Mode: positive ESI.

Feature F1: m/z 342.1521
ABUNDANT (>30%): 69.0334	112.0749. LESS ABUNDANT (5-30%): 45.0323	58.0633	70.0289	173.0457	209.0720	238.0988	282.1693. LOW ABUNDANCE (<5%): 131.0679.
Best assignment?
Low-mass fragments fit 70.0289 C3H4NO+, 69.0334 C4H5O+. Observed at 197 s.

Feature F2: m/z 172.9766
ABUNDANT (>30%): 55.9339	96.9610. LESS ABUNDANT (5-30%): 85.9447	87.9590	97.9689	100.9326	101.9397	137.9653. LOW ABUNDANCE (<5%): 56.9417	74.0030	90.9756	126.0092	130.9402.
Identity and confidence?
Likely inorganic or metal-containing ion. (p = 0.80). Observed at 194 s.

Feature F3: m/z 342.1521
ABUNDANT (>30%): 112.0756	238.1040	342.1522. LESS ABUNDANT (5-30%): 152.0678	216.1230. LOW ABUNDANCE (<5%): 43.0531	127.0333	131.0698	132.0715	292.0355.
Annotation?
Low-mass fragments fit 131.0698 C6H11O3+, 112.0756 C6H10NO+. Candidate ion formulas, none certain: C14H25NNaO7+, score 0.37. Observed at 196 s.

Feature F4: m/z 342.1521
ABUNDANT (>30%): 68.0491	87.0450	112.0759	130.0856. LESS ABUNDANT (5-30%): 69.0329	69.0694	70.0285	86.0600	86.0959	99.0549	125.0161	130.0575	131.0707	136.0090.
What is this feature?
Low-mass fragments fit 130.0856 C6H12NO2+, 112.0759 C6H10NO+, 99.0549 C4H7N2O+, 86.0959 C5H12N+, 86.0600 C4H8NO+, 70.0285 C3H4NO+, 69.0694 C5H9+, 68.0491 C4H6N+. Observed at 196 s.

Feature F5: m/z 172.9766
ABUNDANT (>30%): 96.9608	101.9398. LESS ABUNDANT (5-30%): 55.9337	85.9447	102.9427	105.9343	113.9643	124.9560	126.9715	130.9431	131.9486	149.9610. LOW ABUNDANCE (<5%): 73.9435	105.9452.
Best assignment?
Likely inorganic or metal-containing ion. (p = 0.80). Observed at 194 s.

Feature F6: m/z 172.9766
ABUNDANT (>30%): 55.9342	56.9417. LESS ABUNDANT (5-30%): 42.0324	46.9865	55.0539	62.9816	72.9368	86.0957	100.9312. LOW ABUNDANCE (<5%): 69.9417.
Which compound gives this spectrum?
Likely inorganic or metal-containing ion. (p = 0.80). Observed at 195 s.

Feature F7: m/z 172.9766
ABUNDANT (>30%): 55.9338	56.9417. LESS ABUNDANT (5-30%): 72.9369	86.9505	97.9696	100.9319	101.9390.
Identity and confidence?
Likely inorganic or metal-containing ion. (p = 0.80). Observed at 194 s.

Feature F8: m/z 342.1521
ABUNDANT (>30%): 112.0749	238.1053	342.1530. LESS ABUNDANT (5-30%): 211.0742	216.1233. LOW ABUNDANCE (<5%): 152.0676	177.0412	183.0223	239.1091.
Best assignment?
Candidate ion formulas, none certain: C14H25NNaO7+, score 0.39. Observed at 197 s.

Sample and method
Sample origin: Aspergillus section Flavi
MS platform: Agilent Quadrupole Time-of-Flight LC/MS
Sample metadata: time: 7 days; material: agar culture plugs; medium: Czapek yeast agar (CYA); extract: isopropanol:ethyl acetate (1:3) with 1% formic acid
Data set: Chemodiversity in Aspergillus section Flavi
